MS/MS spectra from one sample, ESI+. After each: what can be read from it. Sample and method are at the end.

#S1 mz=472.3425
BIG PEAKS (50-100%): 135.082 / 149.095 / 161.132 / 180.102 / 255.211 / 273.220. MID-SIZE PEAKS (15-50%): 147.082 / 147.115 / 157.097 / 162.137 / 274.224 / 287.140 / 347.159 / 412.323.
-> Ion formula probably C29H46NO4+. RT = 5.9 min

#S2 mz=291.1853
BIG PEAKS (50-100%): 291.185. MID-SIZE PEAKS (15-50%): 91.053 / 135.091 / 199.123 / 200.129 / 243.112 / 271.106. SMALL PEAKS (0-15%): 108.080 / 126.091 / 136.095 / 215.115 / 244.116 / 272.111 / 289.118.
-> Ion formula C20H23N2+; adduct and structure open. This scan alone may not settle the call. RT = 5.7 min

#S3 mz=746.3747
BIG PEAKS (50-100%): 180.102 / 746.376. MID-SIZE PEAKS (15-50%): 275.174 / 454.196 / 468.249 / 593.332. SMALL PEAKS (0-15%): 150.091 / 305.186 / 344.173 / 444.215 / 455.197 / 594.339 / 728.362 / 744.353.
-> Formula candidates: C34H56N3O15+, score 0.08. RT = 5.9 min

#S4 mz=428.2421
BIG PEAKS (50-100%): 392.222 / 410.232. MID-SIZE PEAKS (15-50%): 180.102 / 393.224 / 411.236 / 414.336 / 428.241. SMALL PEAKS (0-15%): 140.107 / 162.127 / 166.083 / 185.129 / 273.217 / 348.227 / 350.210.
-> Ion formula probably C25H34NO5+. RT = 6.0 min.
Assigned peaks: m/z 428.241 C25H34NO5+ precursor | m/z 410.232 C25H32NO4+ loss of H2O | m/z 392.222 C25H30NO3+ loss of 2 H2O | m/z 350.210 C23H28NO2+ loss of C2H6O3 | m/z 180.102 C10H14NO2+ | m/z 162.127 C11H16N+ | m/z 140.107 C8H14NO+

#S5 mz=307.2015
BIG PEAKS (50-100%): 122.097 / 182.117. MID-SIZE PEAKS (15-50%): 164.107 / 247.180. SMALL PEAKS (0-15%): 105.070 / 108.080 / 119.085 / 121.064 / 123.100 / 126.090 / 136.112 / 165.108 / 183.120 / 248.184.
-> Ion formula probably C17H27N2O3+. RT = 5.7 min.
Assigned peaks: m/z 247.180 C15H23N2O+ loss of C2H4O2 | m/z 182.117 C10H16NO2+ loss of C7H11NO | m/z 164.107 C10H14NO+ loss of C7H13NO2 | m/z 136.112 C9H14N+ loss of C8H13NO3 | m/z 126.090 C7H12NO+ loss of C10H15NO2 | m/z 122.097 C8H12N+ loss of C9H15NO3 | m/z 121.064 C8H9O+ loss of C9H18N2O2 | m/z 119.085 C9H11+ loss of C8H16N2O3 | m/z 108.080 C7H10N+ loss of C10H17NO3

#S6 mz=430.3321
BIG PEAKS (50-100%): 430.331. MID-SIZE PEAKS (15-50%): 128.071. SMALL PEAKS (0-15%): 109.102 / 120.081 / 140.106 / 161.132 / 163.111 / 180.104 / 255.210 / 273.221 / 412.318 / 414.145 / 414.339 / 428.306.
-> Ion formula C27H44NO3+; adduct and structure open. RT = 5.5 min

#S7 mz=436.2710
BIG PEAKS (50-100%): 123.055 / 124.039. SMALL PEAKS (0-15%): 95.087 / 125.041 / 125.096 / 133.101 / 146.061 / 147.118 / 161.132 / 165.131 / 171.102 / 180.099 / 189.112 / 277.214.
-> Ion formula probably C24H38NO6+. The call may need more than this one scan. RT = 5.5 min.
Assigned peaks: m/z 171.102 C9H15O3+ | m/z 147.118 C11H15+ | m/z 133.101 C10H13+ | m/z 125.096 C8H13O+

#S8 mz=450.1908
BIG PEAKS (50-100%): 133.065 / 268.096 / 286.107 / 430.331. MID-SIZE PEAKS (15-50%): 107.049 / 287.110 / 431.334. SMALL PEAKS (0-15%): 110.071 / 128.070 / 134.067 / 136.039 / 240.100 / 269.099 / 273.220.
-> Ion formula probably C26H28NO6+. RT = 5.6 min.
Assigned peaks: m/z 286.107 C16H16NO4+ loss of C10H12O2 | m/z 268.096 C16H14NO3+ loss of C10H14O3 | m/z 240.100 C15H14NO2+ | m/z 136.039 C7H6NO2+ | m/z 133.065 C9H9O+ | m/z 128.070 C6H10NO2+ | m/z 107.049 C7H7O+

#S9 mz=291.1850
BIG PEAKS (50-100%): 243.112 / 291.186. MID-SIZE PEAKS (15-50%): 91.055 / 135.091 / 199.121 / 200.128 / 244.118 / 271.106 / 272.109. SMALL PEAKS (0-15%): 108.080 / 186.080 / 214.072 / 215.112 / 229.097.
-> Ion formula C20H23N2+; adduct and structure open. This scan alone may not settle the call. RT = 5.8 min

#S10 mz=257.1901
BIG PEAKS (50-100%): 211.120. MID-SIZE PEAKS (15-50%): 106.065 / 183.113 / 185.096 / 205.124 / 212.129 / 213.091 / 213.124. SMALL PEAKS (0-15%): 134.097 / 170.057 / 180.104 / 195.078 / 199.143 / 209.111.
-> Ion formula probably C18H25O+. This scan alone may not settle the call. Much of the strong signal is not assigned to this ion. RT = 5.5 min

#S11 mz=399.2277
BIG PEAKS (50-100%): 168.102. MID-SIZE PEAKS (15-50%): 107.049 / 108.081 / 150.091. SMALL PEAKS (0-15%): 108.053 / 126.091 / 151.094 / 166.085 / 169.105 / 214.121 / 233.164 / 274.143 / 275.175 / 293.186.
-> Ion C23H31N2O4+, likely [M+H]+ of C23H30N2O4; structure open. RT = 6.1 min.
Assigned peaks: m/z 293.186 C16H25N2O3+ loss of C7H6O | m/z 275.175 C16H23N2O2+ loss of C7H8O2 | m/z 274.143 C16H20NO3+ loss of C7H11NO | m/z 168.102 C9H14NO2+ | m/z 150.091 C9H12NO+ | m/z 126.091 C7H12NO+ | m/z 108.081 C7H10N+ | m/z 107.049 C7H7O+

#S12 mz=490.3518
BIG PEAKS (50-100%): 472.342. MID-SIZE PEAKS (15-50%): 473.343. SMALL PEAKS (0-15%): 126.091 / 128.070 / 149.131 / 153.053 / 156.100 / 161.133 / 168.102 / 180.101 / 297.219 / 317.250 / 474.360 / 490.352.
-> Ion formula probably C29H48NO5+. RT = 5.6 min.
Assigned peaks: m/z 490.352 C29H48NO5+ precursor | m/z 472.342 C29H46NO4+ loss of H2O | m/z 297.219 C21H29O+ loss of C8H19NO4 | m/z 180.101 C10H14NO2+ | m/z 168.102 C9H14NO2+ | m/z 161.133 C12H17+ | m/z 149.131 C11H17+ | m/z 128.070 C6H10NO2+ | m/z 126.091 C7H12NO+

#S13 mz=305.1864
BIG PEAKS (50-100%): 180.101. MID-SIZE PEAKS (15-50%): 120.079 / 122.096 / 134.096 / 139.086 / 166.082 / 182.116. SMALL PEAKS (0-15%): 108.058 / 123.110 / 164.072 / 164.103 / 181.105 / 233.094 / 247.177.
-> Low-mass fragments fit 134.096 C9H12N+, 122.096 C8H12N+. RT = 5.9 min

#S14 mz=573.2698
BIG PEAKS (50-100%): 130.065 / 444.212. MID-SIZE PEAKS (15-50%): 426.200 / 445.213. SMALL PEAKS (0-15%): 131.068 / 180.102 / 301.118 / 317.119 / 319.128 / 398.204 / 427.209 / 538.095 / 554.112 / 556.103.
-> Ion formula probably C32H37N4O6+. RT = 5.5 min.
Assigned peaks: m/z 444.212 C23H30N3O6+ loss of C9H7N | m/z 427.209 C25H31O6+ loss of C7H6N4 | m/z 426.200 C23H28N3O5+ loss of C9H9NO | m/z 319.128 C16H19N2O5+ | m/z 301.118 C16H17N2O4+ | m/z 180.102 C10H14NO2+ | m/z 130.065 C9H8N+

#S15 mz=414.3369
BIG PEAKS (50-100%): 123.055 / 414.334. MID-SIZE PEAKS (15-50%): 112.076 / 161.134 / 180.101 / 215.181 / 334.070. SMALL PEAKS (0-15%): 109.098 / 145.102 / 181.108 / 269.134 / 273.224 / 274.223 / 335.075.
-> Ion formula probably C27H44NO2+. RT = 5.9 min

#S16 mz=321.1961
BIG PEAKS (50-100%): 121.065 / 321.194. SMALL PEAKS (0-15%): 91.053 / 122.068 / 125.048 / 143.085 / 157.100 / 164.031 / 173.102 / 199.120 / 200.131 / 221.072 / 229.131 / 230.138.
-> Ion formula probably C21H25N2O+. RT = 5.9 min.
Assigned peaks: m/z 321.194 C21H25N2O+ precursor | m/z 221.072 C14H9N2O+ loss of C7H16 | m/z 157.100 C12H13+ loss of C9H12N2O | m/z 143.085 C11H11+ loss of C10H14N2O | m/z 121.065 C8H9O+ | m/z 91.053 C7H7+

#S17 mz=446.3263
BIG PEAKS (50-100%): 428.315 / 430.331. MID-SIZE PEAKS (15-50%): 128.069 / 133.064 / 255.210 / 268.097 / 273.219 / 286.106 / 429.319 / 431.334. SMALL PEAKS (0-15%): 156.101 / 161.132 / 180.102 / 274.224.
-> Ion formula C27H44NO4+; adduct and structure open. RT = 5.7 min

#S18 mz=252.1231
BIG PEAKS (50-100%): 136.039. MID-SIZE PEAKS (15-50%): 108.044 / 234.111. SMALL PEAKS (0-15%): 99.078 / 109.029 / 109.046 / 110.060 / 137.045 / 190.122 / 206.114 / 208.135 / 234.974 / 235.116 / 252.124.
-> Ion C13H18NO4+, likely [M+H]+ of C13H17NO4; structure open. Class: Benzene and substituted derivatives. RT = 6.0 min.
Structure candidates for C13H17NO4 [M+H]+, most likely first: 2-hydroxy-5-(3-methylpentanoylamino)benzoic acid, CCC(C)CC(=O)Nc1ccc(O)c(C(=O)O)c1: 0.18 | 5-(hexanoylamino)-2-hydroxybenzoic acid, CCCCCC(=O)Nc1ccc(O)c(C(=O)O)c1: 0.14 | something else: 0.68
Assigned peaks: m/z 252.124 C13H18NO4+ precursor | m/z 234.111 C13H16NO3+ loss of H2O | m/z 136.039 C7H6NO2+ loss of C6H12O2 | m/z 110.060 C6H8NO+ loss of C7H10O3 | m/z 108.044 C6H6NO+ loss of C7H12O3

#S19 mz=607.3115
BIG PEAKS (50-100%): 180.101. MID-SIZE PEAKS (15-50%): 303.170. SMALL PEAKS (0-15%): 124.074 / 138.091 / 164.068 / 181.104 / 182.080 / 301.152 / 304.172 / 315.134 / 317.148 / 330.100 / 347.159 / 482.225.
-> Ion C33H43N4O7+, likely [M+H]+ of C33H42N4O7; structure open. Class: Tetrapyrroles and derivatives. This scan alone may not settle the call. RT = 5.8 min.
Assigned peaks: m/z 317.148 C17H21N2O4+ | m/z 303.170 C17H23N2O3+ | m/z 180.101 C10H14NO2+

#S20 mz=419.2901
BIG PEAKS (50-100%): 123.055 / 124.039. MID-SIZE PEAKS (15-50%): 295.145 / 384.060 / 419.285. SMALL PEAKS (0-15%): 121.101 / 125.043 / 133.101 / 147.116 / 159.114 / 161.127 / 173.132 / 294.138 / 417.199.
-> Low-mass fragments fit 173.132 C13H17+, 147.116 C11H15+, 133.101 C10H13+, 121.101 C9H13+. RT = 6.1 min

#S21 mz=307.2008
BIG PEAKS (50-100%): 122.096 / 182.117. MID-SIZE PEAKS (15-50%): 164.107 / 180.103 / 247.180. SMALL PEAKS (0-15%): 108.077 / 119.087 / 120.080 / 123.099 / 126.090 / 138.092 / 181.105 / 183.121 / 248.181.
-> Ion formula probably C17H27N2O3+. RT = 5.9 min.
Assigned peaks: m/z 247.180 C15H23N2O+ loss of C2H4O2 | m/z 182.117 C10H16NO2+ loss of C7H11NO | m/z 180.103 C10H14NO2+ loss of C7H13NO | m/z 164.107 C10H14NO+ loss of C7H13NO2 | m/z 138.092 C8H12NO+ loss of C9H15NO2 | m/z 122.096 C8H12N+ loss of C9H15NO3 | m/z 120.080 C8H10N+ loss of C9H17NO3 | m/z 119.087 C9H11+ loss of C8H16N2O3

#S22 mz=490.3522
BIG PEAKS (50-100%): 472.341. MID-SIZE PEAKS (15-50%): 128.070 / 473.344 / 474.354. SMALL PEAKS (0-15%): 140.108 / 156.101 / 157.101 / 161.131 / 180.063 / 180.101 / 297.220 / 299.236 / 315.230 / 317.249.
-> Ion formula probably C29H48NO5+. RT = 5.5 min.
Assigned peaks: m/z 472.341 C29H46NO4+ loss of H2O | m/z 315.230 C21H31O2+ loss of C8H17NO3 | m/z 299.236 C21H31O+ loss of C8H17NO4 | m/z 297.220 C21H29O+ loss of C8H19NO4 | m/z 180.101 C10H14NO2+ | m/z 161.131 C12H17+ | m/z 156.101 C8H14NO2+ | m/z 128.070 C6H10NO2+

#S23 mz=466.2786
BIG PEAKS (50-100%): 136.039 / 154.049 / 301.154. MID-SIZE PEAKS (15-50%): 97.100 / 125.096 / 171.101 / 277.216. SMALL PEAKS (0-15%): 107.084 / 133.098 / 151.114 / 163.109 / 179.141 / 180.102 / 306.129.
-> Ion C25H40NO7+, likely [M+H]+ of C25H39NO7; structure open. RT = 6.0 min.
Assigned peaks: m/z 277.216 C18H29O2+ loss of C7H11NO5 | m/z 180.102 C10H14NO2+ | m/z 171.101 C9H15O3+ | m/z 154.049 C7H8NO3+ | m/z 136.039 C7H6NO2+ | m/z 125.096 C8H13O+

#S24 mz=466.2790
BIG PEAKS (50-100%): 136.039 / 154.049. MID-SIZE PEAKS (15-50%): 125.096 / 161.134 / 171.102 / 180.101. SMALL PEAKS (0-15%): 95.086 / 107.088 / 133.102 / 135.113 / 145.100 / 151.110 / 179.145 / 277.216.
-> Ion C25H40NO7+, likely [M+H]+ of C25H39NO7; structure open. RT = 6.0 min.
Assigned peaks: m/z 277.216 C18H29O2+ loss of C7H11NO5 | m/z 180.101 C10H14NO2+ | m/z 171.102 C9H15O3+ | m/z 161.134 C12H17+ | m/z 154.049 C7H8NO3+ | m/z 145.100 C11H13+ | m/z 136.039 C7H6NO2+ | m/z 133.102 C10H13+ | m/z 125.096 C8H13O+ | m/z 95.086 C7H11+

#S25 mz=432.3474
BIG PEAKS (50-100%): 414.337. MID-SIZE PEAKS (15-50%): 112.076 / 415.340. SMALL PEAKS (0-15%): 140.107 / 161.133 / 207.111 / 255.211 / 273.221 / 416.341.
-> [M+H]+ of C27H45NO3; a weak lead is CC1CNC2C(C)C3C(CC4C5CCC6CC(O)CCC6(C)C5CCC43C)OC2(O)C1 or something close to it. Class: Steroids and steroid derivatives. RT = 5.9 min.
Structure candidates for C27H45NO3 [M+H]+, most likely first: CC1CNC2C(C)C3C(CC4C5CCC6CC(O)CCC6(C)C5CCC43C)OC2(O)C1: 0.35 | CC1CNC2(CC1O)OC1CC3C4CCC5CC(O)CCC5(C)C4CCC3(C)C1C2C: 0.06 | Peimine, CC1CCC2N(C1)CC1C3CC4C(CC(O)C5CC(O)CCC54C)C3CCC1C2(C)O: 0.03 | something else: 0.56
Assigned peaks: m/z 414.337 C27H44NO2+ loss of H2O | m/z 273.221 C19H29O+ loss of C8H17NO2 | m/z 112.076 C6H10NO+

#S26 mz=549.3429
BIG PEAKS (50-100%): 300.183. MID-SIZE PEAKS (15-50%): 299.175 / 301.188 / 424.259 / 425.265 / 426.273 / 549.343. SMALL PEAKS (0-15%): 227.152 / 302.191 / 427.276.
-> Ion C32H45N4O4+, likely [M+H]+ of C32H44N4O4; structure open. Class: Tetrapyrroles and derivatives. This scan alone may not settle the call. RT = 6.0 min.
Assigned peaks: m/z 549.343 C32H45N4O4+ precursor | m/z 426.273 C25H36N3O3+ loss of C7H9NO | m/z 425.265 C25H35N3O3+• | m/z 424.259 C25H34N3O3+ loss of C7H11NO | m/z 300.183 C18H24N2O2+• | m/z 299.175 C18H23N2O2+

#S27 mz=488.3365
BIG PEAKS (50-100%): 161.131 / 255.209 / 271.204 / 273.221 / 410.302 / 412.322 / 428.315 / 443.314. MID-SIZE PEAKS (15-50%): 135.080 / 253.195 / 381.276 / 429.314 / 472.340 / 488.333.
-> [M+H]+ of C29H45NO5; a weak lead is CC(=O)OC1CCC2(C)C(CCC3C2CCC2(C)C3CC3OC4(OCC(C)CC4=NO)C(C)C32)C1 or something close to it. Class: Steroids and steroid derivatives. RT = 6.0 min.
Structure candidates for C29H45NO5 [M+H]+, most likely first: CC(=O)OC1CCC2(C)C(CCC3C2CCC2(C)C3CC3OC4(OCC(C)CC4=NO)C(C)C32)C1: 0.16 | CC(=O)OC1CCC2(C)C(CCC3C2CCC2(C)C3CC3OC4(CC(C)CO4)C(=NO)C(C)C32)C1: 0.04 | something else: 0.80
Assigned peaks: m/z 488.333 C29H46NO5+ precursor | m/z 443.314 C28H43O4+ loss of CH3NO | m/z 428.315 C27H42NO3+ loss of C2H4O2 | m/z 412.322 C27H42NO2+ loss of C2H4O3 | m/z 381.276 C26H37O2+ loss of C3H9NO3 | m/z 273.221 C19H29O+ | m/z 271.204 C19H27O+ | m/z 255.209 C19H27+ | m/z 253.195 C19H25+ | m/z 161.131 C12H17+ | m/z 135.080 C9H11O+

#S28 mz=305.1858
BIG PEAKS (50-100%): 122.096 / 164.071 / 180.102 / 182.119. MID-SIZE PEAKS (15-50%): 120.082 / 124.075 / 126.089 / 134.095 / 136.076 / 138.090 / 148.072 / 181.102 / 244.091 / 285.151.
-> Low-mass fragments fit 122.096 C8H12N+, 120.082 C8H10N+. Often a marker: 120.082 (phenylalanine immonium); isomers are possible. RT = 5.9 min

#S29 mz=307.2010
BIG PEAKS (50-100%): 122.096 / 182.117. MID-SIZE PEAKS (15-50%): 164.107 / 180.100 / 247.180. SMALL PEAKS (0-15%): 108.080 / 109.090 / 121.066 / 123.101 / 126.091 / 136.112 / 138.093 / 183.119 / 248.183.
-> Ion formula probably C17H27N2O3+. RT = 5.8 min.
Assigned peaks: m/z 247.180 C15H23N2O+ loss of C2H4O2 | m/z 182.117 C10H16NO2+ loss of C7H11NO | m/z 164.107 C10H14NO+ loss of C7H13NO2 | m/z 136.112 C9H14N+ loss of C8H13NO3 | m/z 126.091 C7H12NO+ loss of C10H15NO2 | m/z 122.096 C8H12N+ loss of C9H15NO3 | m/z 121.066 C8H9O+ loss of C9H18N2O2 | m/z 108.080 C7H10N+ loss of C10H17NO3

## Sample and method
Sample origin: Homo sapiens
Acquired on: maXis
Study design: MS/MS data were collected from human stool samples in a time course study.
Method: maXis instrument, MS/MS
Material: stool
Study: Human Stool Study from Human Stool
Keywords: Human, Time Course, Stool
